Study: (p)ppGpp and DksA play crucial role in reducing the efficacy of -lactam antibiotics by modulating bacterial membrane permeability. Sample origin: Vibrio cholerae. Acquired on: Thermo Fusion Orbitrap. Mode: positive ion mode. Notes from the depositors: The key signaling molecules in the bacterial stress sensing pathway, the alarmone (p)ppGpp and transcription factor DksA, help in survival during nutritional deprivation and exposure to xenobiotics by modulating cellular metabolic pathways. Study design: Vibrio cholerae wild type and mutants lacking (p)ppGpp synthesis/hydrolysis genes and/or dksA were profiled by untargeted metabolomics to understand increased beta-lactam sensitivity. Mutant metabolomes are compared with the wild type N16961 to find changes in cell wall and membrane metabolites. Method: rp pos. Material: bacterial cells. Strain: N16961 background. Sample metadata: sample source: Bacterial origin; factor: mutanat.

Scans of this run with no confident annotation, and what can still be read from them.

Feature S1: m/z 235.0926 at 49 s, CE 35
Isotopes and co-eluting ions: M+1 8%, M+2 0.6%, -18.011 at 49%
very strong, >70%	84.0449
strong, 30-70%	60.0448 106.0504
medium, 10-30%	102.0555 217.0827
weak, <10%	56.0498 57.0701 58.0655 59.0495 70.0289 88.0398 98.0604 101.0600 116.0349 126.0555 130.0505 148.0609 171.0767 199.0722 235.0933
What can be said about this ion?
Assigned ions: 106.0504 C3H8NO3+, 84.0449 C4H6NO+, 60.0448 C2H6NO+. [M+H]+ of C8H14N2O6; a weak lead is H-glu-ser-oh, NC(CCC(=O)O)C(=O)NC(CO)C(=O)O or something close to it.
Possible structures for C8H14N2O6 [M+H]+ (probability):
H-glu-ser-oh, NC(CCC(=O)O)C(=O)NC(CO)C(=O)O (0.70)
NC(CCC(=O)NC(CO)C(=O)O)C(=O)O (0.03)
other (0.27)

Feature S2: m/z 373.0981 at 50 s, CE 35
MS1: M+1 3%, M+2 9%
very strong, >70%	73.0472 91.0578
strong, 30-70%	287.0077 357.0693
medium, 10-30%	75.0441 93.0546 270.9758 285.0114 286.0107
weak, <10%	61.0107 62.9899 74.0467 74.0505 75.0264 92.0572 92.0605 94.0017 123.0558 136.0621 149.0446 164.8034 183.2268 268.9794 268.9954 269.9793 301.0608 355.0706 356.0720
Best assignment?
Likely siloxane background ion.

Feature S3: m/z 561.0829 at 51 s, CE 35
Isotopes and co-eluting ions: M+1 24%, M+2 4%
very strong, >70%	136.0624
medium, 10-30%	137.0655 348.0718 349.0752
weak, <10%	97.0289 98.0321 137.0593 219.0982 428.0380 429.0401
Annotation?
[M+H]+ of C15H23N5O14P2: Adenosine 5'-diphosphoribose, Nc1ncnc2c1ncn2C1OC(COP(=O)(O)OP(=O)(O)OCC(O)C(O)C(O)C=O)C(O)C1O, or an isomer much like it. The selected precursor is its M+1 isotope peak.

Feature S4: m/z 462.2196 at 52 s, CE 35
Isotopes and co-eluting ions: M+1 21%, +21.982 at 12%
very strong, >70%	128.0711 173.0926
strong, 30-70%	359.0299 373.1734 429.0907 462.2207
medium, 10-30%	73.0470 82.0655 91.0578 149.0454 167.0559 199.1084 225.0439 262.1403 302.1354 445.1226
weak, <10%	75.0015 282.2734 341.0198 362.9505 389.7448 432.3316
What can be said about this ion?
Likely siloxane background ion.

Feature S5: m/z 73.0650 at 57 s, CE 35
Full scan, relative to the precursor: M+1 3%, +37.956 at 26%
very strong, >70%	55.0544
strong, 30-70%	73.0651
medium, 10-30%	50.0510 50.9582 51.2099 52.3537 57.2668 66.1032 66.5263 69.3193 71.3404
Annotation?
Ion formula C4H9O+; adduct and structure open. Some main peaks are unassigned, so the spectrum may be mixed.

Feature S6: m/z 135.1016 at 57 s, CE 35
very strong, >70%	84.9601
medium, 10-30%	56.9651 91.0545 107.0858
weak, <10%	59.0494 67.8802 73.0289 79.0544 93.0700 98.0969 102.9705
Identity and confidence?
Fragment formulas: 73.0289 C3H5O2+, 59.0494 C3H7O+. Tentative composition C6H15O3+. Some main peaks are unassigned, so the spectrum may be mixed. The spectrum may be mixed.

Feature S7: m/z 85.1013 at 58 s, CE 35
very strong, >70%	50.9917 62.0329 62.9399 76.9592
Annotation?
Tentative composition C6H13+. Some main peaks are unassigned, so the spectrum may be mixed. The spectrum may be mixed.

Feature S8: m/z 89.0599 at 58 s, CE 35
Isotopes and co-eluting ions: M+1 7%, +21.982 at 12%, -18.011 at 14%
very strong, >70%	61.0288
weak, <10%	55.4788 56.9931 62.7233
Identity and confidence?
Ion formula C4H9O2+; adduct and structure open. This scan alone may not settle the call.
Possible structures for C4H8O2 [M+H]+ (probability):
Ethyl acetate, CCOC(C)=O (0.27)
other (0.73)

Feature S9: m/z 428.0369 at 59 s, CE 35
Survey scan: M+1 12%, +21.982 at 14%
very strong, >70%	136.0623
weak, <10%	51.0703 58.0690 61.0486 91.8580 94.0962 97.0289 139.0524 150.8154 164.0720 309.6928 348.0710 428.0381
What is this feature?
Peaks explained: 348.0710 C10H15N5O7P+, 136.0623 C5H6N5+. [M+H]+ of C10H15N5O10P2; best candidate, uncertain: Adenosine 5'-diphosphate, Nc1ncnc2c1ncn2C1OC(COP(=O)(O)OP(=O)(O)O)C(O)C1O. Class: Purine nucleotides.
Possible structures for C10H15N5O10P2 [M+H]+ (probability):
Adenosine 5'-diphosphate, Nc1ncnc2c1ncn2C1OC(COP(=O)(O)OP(=O)(O)O)C(O)C1O (0.68)
Adenosine 3',5'-diphosphate, Nc1ncnc2c1ncn2C1OC(COP(=O)(O)O)C(OP(=O)(O)O)C1O (0.05)
other (0.27)

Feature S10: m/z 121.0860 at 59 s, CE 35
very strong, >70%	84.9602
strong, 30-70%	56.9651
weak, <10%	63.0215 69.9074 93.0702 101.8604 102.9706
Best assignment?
Tentative composition C5H13O3+. This ion alone may not settle the call. Some main peaks are unassigned, so the spectrum may be mixed. The spectrum may be mixed.

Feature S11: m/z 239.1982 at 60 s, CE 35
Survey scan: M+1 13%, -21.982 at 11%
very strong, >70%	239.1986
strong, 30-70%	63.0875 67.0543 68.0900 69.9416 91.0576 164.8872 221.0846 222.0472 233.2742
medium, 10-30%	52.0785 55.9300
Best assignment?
Likely siloxane background ion. This scan alone may not settle the call.

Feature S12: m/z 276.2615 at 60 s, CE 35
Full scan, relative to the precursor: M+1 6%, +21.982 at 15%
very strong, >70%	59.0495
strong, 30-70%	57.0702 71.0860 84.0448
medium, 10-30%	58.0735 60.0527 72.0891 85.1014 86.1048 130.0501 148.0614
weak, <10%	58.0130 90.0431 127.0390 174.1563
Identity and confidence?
Ion C16H35O3+, likely [M+H]+ of C16H34O3; structure open. The selected precursor is its M+1 isotope peak.

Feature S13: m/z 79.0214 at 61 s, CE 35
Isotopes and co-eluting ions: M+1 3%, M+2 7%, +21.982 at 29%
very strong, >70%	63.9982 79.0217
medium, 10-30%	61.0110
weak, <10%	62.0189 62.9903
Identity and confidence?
Main product ions: 62.9903 CH3OS+, 61.0110 C2H5S+. [M+H]+ of C2H6OS: Dimethyl sulfoxide, C[S+](C)[O-].
Possible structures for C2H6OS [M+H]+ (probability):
Dimethyl sulfoxide, C[S+](C)[O-] (0.90)
other (0.10)

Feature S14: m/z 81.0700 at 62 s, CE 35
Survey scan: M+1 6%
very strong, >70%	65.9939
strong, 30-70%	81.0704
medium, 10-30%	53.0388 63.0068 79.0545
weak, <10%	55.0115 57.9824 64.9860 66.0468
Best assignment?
Tentative composition C6H9+. This scan alone may not settle the call.

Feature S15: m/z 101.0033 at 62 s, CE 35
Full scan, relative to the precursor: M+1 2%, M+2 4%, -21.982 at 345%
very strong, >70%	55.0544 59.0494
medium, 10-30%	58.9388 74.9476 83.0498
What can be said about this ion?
Ion formula C2H6NaOS+; adduct and structure open. This ion alone may not settle the call. Some main peaks are unassigned, so the spectrum may be mixed.

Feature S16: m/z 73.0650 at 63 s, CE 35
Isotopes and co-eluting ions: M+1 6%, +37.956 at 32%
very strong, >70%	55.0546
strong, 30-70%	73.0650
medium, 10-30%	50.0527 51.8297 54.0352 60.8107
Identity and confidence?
Ion formula C4H9O+; adduct and structure open.
Possible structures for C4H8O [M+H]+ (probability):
2-methylpropanal, CC(C)C=O (0.35)
Butanone, CCC(C)=O (0.11)
Butanal, CCCC=O (0.08)
other (0.46)

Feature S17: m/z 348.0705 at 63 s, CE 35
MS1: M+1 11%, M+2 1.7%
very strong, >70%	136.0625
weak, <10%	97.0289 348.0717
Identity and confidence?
[M+H]+ of C10H14N5O7P; a weak lead is adenosine 5'-monophosphate, Nc1ncnc2c1ncn2C1OC(COP(=O)(O)O)C(O)C1O or something close to it. This scan alone may not settle the call.
Possible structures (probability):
adenosine 5'-monophosphate, Nc1ncnc2c1ncn2C1OC(COP(=O)(O)O)C(O)C1O as [M+H]+ (0.39)
2'-Adenylic acid, Nc1ncnc2c1ncn2C1OC(CO)C(O)C1OP(=O)(O)O as [M+H]+ (0.11)
3'-AMP, Nc1ncnc2c1ncn2C1OC(CO)C(OP(=O)(O)O)C1O as [M+H]+ (0.04)
Alpha-adenosine monophosphate, Nc1ncnc2ncn(C3OC(COP(=O)(O)O)C(O)C3O)c12 as [M+H]+ (0.03)
Nc1ncnc2c1ncn2C1OC(CO)C(O[P+](O)(O)O)C1O as [M]+ (0.03)
other (0.40)

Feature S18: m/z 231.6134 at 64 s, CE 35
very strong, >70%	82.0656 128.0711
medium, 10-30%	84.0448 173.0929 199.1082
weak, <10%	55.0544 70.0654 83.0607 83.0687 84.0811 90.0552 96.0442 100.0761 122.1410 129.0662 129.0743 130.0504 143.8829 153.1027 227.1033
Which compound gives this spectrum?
Likely multiply charged ion. This ion alone may not settle the call.

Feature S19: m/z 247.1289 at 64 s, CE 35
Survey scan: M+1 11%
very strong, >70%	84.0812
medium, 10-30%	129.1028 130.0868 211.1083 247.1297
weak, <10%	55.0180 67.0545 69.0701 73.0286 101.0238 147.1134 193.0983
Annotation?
Assigned ions: 130.0868 C6H12NO2+, 129.1028 C6H13N2O+, 84.0812 C5H10N+. [M+H]+ of C10H18N2O5, probably 6-amino-2-(3-carboxypropanoylamino)hexanoic acid, NCCCCC(NC(=O)CCC(=O)O)C(=O)O. Class: Carboxylic acids and derivatives.
Possible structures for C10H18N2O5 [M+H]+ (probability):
6-amino-2-(3-carboxypropanoylamino)hexanoic acid, NCCCCC(NC(=O)CCC(=O)O)C(=O)O (0.71)
other (0.29)
